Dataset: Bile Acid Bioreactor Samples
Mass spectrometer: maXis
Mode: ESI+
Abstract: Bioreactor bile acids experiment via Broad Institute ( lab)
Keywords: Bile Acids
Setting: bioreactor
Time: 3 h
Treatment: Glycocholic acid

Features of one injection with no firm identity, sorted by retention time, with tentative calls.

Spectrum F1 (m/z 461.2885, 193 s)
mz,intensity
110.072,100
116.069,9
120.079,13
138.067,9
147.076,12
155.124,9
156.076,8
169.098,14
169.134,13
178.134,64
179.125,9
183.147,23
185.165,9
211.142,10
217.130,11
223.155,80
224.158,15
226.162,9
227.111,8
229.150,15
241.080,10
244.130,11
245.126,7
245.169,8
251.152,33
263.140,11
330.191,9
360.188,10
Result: Best ion formula, uncertain: C23H37N6O4+. Estimated probability 0.53.
Peak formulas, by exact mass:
- 263.140: C14H19N2O3+
- 251.152: C14H21NO3+•
- 244.130: C10H18N3O4+
- 241.080: C8H11N5O4+•
- 223.155: C11H19N4O+
- 217.130: C8H17N4O3+
- 211.142: C9H17N5O+•
- 185.165: C10H21N2O+
- 178.134: C10H16N3+
- 169.134: C9H17N2O+
- 169.098: C8H13N2O2+
- 147.076: C5H11N2O3+
- 110.072: C5H8N3+

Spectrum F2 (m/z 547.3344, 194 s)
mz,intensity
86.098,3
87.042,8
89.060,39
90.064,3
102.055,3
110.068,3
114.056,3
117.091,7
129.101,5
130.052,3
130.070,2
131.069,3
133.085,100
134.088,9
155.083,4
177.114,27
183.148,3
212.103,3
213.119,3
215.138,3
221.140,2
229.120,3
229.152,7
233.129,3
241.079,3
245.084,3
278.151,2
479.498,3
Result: The ion is C24H51O13+. This scan alone may not settle the call.

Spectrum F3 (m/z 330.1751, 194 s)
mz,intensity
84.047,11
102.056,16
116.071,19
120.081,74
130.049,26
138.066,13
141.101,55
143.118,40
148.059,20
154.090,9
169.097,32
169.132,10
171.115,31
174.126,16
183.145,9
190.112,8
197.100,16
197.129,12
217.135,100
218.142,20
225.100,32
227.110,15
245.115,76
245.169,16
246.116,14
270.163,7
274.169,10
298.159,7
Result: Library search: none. Formula: undetermined. Small ions: 143.118 C7H15N2O+, 120.081 C8H10N+, 116.071 C5H10NO2+. Often a marker: 120.081 (phenylalanine immonium); isomers are possible.

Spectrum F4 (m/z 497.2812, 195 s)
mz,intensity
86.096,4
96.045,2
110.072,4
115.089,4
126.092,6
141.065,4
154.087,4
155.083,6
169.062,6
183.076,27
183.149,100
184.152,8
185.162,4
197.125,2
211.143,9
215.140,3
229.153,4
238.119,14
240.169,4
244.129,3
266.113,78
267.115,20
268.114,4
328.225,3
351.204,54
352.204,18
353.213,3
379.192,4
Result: Likely formula C23H37N5O7 ([M+H]+, ion C23H38N5O7+). Class: Polypeptides. What was isolated is the M+1 isotope of that ion. Estimated probability 0.90.

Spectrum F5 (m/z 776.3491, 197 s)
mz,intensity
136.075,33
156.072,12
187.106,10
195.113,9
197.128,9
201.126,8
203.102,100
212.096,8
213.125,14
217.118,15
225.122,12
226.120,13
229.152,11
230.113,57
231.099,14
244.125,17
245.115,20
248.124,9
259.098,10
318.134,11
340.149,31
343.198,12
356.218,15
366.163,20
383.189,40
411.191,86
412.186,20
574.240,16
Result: Likely formula C35H49N7O13 ([M+H]+, ion C35H50N7O13+). Class: Polypeptides. This scan alone may not settle the call. Estimated probability 0.87.
Peak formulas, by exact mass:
- 574.240: C28H36N3O10+
- 412.186: C22H26N3O5+
- 383.189: C12H27N6O8+
- 366.163: C12H24N5O8+
- 356.218: C17H30N3O5+
- 248.124: C9H18N3O5+
- 245.115: C11H13N6O+
- 231.099: C10H11N6O+
- 230.113: C9H16N3O4+
- 225.122: C9H15N5O2+•
- 217.118: C9H17N2O4+
- 203.102: C8H15N2O4+
- 197.128: C10H17N2O2+
- 195.113: C10H15N2O2+
- 136.075: C6H8N4+•

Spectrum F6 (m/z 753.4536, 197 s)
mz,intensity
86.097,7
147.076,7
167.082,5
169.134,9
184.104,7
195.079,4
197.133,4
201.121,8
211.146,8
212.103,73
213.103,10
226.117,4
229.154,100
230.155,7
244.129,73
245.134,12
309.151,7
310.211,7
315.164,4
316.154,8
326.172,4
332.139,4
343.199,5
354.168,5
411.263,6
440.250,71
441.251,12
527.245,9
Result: Likely formula C35H60N8O10 ([M+H]+, ion C35H61N8O10+). Class: Polypeptides. Estimated probability 0.87.
Peak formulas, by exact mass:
- 527.245: C22H35N6O9+
- 411.263: C21H31N8O+
- 354.168: C17H20N7O2+
- 316.154: C18H22NO4+
- 309.151: C9H21N6O6+
- 244.129: C10H18N3O4+
- 229.154: C11H21N2O3+
- 213.103: C13H13N2O+
- 212.103: C9H14N3O3+
- 197.133: C15H17+
- 169.134: C9H17N2O+
- 167.082: C8H11N2O2+
- 147.076: C5H11N2O3+
- 86.097: C5H12N+

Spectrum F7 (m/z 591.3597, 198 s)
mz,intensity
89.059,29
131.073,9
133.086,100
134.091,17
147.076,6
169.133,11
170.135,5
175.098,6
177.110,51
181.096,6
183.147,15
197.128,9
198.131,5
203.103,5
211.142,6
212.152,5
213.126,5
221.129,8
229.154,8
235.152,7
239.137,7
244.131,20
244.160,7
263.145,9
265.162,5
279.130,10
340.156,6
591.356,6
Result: [M+H]+ of C26H54O14, probably HO-PEG13-OH, OCCOCCOCCOCCOCCOCCOCCOCCOCCOCCOCCOCCOCCO. Class: Organooxygen compounds. Estimated probability 0.84.
Peak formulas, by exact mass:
- 591.356: C26H55O14+ (precursor)
- 133.086: C6H13O3+
- 89.059: C4H9O2+
Structure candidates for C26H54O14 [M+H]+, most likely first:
- HO-PEG13-OH, OCCOCCOCCOCCOCCOCCOCCOCCOCCOCCOCCOCCOCCO: 0.84
- other: 0.16

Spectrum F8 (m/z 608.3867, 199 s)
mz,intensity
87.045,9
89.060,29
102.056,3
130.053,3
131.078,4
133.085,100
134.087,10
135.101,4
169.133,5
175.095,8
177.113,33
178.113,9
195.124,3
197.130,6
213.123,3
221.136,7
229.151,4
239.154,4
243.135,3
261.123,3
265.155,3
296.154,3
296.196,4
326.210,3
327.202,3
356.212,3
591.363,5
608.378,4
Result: [M+NH4]+ of C26H54O14, probably HO-PEG13-OH, OCCOCCOCCOCCOCCOCCOCCOCCOCCOCCOCCOCCOCCO. This scan alone may not settle the call. Estimated probability 0.78.
Peak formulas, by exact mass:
- 608.378: C26H58NO14+ (precursor)
- 177.113: C8H17O4+
- 133.085: C6H13O3+
- 89.060: C4H9O2+
Structure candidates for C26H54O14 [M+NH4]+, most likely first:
- HO-PEG13-OH, OCCOCCOCCOCCOCCOCCOCCOCCOCCOCCOCCOCCOCCO: 0.78
- other: 0.22

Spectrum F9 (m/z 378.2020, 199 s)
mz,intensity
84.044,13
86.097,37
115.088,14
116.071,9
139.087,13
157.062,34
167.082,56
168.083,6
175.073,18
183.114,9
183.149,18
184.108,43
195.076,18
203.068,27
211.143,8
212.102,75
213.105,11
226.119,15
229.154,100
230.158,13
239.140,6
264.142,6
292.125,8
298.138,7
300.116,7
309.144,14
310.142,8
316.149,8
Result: Probably not a sample metabolite as such: magnesium adduct ion, MgC18H30N2O5+. Estimated probability 0.60.

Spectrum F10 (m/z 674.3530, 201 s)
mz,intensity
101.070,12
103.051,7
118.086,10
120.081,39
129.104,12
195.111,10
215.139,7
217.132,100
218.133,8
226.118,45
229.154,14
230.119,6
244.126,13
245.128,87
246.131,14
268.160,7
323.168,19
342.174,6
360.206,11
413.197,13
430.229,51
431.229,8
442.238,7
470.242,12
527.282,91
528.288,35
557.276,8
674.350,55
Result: [M+H]+ of C32H47N7O9; probably CC(C)C(NC(=O)C(CO)NC(=O)C(CCC(N)=O)NC(=O)C1CCCN1C(=O)C1CCCN1C(=O)C(N)Cc1ccccc1)C(=O)O or a near isomer. Class: Polypeptides. Estimated probability 0.71.
Peak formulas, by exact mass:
- 674.350: C32H48N7O9+ (precursor)
- 527.282: C23H39N6O8+
- 470.242: C29H32N3O3+
- 430.229: C18H32N5O7+
- 413.197: C24H29O6+
- 360.206: C23H26N3O+
- 342.174: C9H24N7O7+
- 323.168: C10H23N6O6+
- 245.128: C14H17N2O2+
- 244.126: C5H18N5O6+
- 229.154: C11H21N2O3+
- 226.118: C10H16N3O3+
- 215.139: C10H19N2O3+
- 120.081: C8H10N+
- 118.086: C5H12NO2+
- 101.070: C4H9N2O+
Structure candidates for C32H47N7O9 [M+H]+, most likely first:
- CC(C)C(NC(=O)C(CO)NC(=O)C(CCC(N)=O)NC(=O)C1CCCN1C(=O)C1CCCN1C(=O)C(N)Cc1ccccc1)C(=O)O: 0.71
- other: 0.29

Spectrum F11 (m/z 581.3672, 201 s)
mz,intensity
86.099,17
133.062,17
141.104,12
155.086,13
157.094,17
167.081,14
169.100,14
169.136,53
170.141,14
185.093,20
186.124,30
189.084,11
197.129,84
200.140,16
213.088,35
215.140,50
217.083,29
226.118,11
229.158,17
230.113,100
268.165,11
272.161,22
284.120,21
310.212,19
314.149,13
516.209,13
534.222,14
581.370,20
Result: [M+H]+ of C28H48N6O7; a weak lead is CC(C)CC(NC(=O)C(NC(=O)C1CCCN1)C(C)C)C(=O)NCC(=O)N1CCCC1C(=O)NC(C(=O)O)C(C)C or something close to it. Estimated probability 0.50.
Peak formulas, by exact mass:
- 581.370: C28H49N6O7+ (precursor)
- 310.212: C16H28N3O3+
- 284.120: C7H18N5O7+
- 272.161: C12H22N3O4+
- 268.165: C13H22N3O3+
- 230.113: C9H16N3O4+
- 229.158: C14H19N3+•
- 226.118: C10H16N3O3+
- 215.140: C10H19N2O3+
- 200.140: C9H18N3O2+
- 197.129: C10H17N2O2+
- 186.124: C8H16N3O2+
- 167.081: C8H11N2O2+
- 155.086: C12H11+
Structure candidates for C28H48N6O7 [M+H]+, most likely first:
- CC(C)CC(NC(=O)C(NC(=O)C1CCCN1)C(C)C)C(=O)NCC(=O)N1CCCC1C(=O)NC(C(=O)O)C(C)C: 0.41
- other: 0.59

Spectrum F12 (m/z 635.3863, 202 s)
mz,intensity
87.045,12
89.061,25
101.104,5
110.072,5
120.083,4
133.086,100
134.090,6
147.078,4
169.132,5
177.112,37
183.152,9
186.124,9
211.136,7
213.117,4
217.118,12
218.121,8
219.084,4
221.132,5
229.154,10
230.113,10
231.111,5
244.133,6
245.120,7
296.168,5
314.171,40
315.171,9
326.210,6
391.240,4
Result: [M+H]+ of C28H58O15, probably HO-PEG14-OH, OCCOCCOCCOCCOCCOCCOCCOCCOCCOCCOCCOCCOCCOCCO. This scan alone may not settle the call. Estimated probability 0.79.
Peak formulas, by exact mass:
- 221.132: C17H17+
- 177.112: C8H17O4+
- 133.086: C6H13O3+
Structure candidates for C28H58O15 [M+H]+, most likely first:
- HO-PEG14-OH, OCCOCCOCCOCCOCCOCCOCCOCCOCCOCCOCCOCCOCCOCCO: 0.79
- other: 0.21

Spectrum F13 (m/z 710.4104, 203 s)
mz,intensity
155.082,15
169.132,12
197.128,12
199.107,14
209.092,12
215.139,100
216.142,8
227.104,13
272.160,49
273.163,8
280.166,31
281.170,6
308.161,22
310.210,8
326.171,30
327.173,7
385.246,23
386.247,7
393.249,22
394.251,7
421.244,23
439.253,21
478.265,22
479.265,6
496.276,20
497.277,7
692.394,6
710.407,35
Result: [M+H]+ of C33H55N7O10; a weak lead is CC(C)CC(NC(=O)C(NC(=O)C1CCCN1C(=O)C(N)CCC(=O)O)C(C)C)C(=O)NCC(=O)N1CCCC1C(=O)NC(C(=O)O)C(C)C or something close to it. Class: Polypeptides. Estimated probability 0.66.
Peak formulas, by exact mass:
- 710.407: C33H56N7O10+ (precursor)
- 496.276: C23H38N5O7+
- 479.265: C26H39O8+
- 326.171: C15H24N3O5+
- 280.166: C14H22N3O3+
- 215.139: C10H19N2O3+
- 209.092: C10H13N2O3+
- 199.107: C9H15N2O3+
- 197.128: C10H17N2O2+
- 155.082: C7H11N2O2+
Structure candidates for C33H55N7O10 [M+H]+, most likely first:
- CC(C)CC(NC(=O)C(NC(=O)C1CCCN1C(=O)C(N)CCC(=O)O)C(C)C)C(=O)NCC(=O)N1CCCC1C(=O)NC(C(=O)O)C(C)C: 0.66
- other: 0.34

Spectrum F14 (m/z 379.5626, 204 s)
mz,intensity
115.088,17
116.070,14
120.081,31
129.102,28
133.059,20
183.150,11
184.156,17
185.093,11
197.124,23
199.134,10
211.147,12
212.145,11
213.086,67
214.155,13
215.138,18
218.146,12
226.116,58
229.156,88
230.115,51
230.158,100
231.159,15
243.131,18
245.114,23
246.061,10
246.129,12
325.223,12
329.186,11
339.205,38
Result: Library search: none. Formula: undetermined. Small ions: 120.081 C8H10N+. Often a marker: 120.081 (phenylalanine immonium); isomers are possible.

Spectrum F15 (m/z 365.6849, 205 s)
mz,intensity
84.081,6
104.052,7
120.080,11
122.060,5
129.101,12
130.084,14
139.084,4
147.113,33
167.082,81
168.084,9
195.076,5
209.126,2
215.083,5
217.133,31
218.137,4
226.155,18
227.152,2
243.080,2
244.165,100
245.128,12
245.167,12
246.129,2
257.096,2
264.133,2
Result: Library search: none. Formula: undetermined. Small ions: 147.113 C6H15N2O2+, 84.081 C5H10N+.

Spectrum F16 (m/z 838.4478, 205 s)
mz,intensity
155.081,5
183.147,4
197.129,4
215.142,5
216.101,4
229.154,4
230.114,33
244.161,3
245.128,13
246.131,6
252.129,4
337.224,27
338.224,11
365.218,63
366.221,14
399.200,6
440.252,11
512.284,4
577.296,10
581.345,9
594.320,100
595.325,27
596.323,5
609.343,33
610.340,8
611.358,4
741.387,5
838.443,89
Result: [M+H]+ of C41H59N9O10; a weak lead is CCC(C)C(NC(=O)C1CCCN1C(=O)CNC(=O)C1CCCN1C(=O)C(Cc1ccccc1)NC(=O)C1CCCN1)C(=O)N1CCCC1C(=O)NC(CC(N)=O)C(=O)O or something close to it. Estimated probability 0.51.
Peak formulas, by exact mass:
- 838.443: C41H60N9O10+ (precursor)
- 399.200: C16H27N6O6+
- 338.224: C21H28N3O+
- 246.131: C7H16N7O3+
- 245.128: C14H17N2O2+
- 230.114: C9H16N3O4+
- 229.154: C11H21N2O3+
Structure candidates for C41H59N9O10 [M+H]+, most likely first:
- CCC(C)C(NC(=O)C1CCCN1C(=O)CNC(=O)C1CCCN1C(=O)C(Cc1ccccc1)NC(=O)C1CCCN1)C(=O)N1CCCC1C(=O)NC(CC(N)=O)C(=O)O: 0.51
- CC(C)CC(NC(=O)C1CCCN1C(=O)CNC(=O)C1CCCN1C(=O)C(Cc1ccccc1)NC(=O)C1CCCN1)C(=O)N1CCCC1C(=O)NC(CC(N)=O)C(=O)O (in silico): 0.05
- other: 0.44

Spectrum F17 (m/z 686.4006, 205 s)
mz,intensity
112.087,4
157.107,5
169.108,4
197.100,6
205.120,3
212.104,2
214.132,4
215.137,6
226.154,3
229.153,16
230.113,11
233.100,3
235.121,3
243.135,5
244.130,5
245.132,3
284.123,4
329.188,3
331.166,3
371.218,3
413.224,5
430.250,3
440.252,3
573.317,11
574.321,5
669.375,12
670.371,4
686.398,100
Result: [M+H]+ of C33H51N9O7; a weak lead is CCC(C)C(NC(=O)C1CCCN1C(=O)C(Cc1ccccc1)NC(=O)C1CCCN1C(=O)CNC(=O)C(N)CCCNC(=N)N)C(=O)O or something close to it. Class: Polypeptides. This scan alone may not settle the call. Estimated probability 0.65.
Peak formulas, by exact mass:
- 686.398: C33H52N9O7+ (precursor)
- 669.375: C33H49N8O7+
- 430.250: C27H32N3O2+
- 329.188: C22H23N3+•
- 244.130: C10H18N3O4+
- 243.135: C12H15N6+
- 235.121: C13H17NO3+•
- 233.100: C6H13N6O4+
- 230.113: C7H14N6O3+•
- 212.104: C11H16O4+•
- 205.120: C9H13N6+
- 169.108: C7H13N4O+
- 112.087: C5H10N3+
Structure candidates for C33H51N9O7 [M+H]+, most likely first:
- CCC(C)C(NC(=O)C1CCCN1C(=O)C(Cc1ccccc1)NC(=O)C1CCCN1C(=O)CNC(=O)C(N)CCCNC(=N)N)C(=O)O: 0.65
- other: 0.35

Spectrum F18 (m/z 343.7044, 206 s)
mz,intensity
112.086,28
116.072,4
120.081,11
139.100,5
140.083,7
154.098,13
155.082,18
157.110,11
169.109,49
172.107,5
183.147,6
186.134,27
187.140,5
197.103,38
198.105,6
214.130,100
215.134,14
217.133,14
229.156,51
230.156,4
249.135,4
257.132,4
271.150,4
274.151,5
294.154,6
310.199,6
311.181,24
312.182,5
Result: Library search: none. Formula: undetermined. Small ions: 120.081 C8H10N+.

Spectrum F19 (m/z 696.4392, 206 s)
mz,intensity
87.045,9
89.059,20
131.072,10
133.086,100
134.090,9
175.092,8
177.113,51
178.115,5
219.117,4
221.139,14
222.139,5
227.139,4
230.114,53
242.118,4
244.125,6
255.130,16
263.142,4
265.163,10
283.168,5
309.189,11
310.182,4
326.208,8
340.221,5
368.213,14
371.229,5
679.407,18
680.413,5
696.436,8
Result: [M+NH4]+ of C30H62O16, probably HO-PEG15-OH, OCCOCCOCCOCCOCCOCCOCCOCCOCCOCCOCCOCCOCCOCCOCCO. Class: Organooxygen compounds. Estimated probability 0.70.
Peak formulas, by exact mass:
- 696.436: C30H66NO16+ (precursor)
- 371.229: C16H35O9+
- 368.213: C27H28O+•
- 283.168: C19H23O2+
- 221.139: C10H21O5+
- 177.113: C8H17O4+
- 133.086: C6H13O3+
- 89.059: C4H9O2+
Structure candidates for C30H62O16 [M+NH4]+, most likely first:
- HO-PEG15-OH, OCCOCCOCCOCCOCCOCCOCCOCCOCCOCCOCCOCCOCCOCCOCCO: 0.70
- other: 0.30
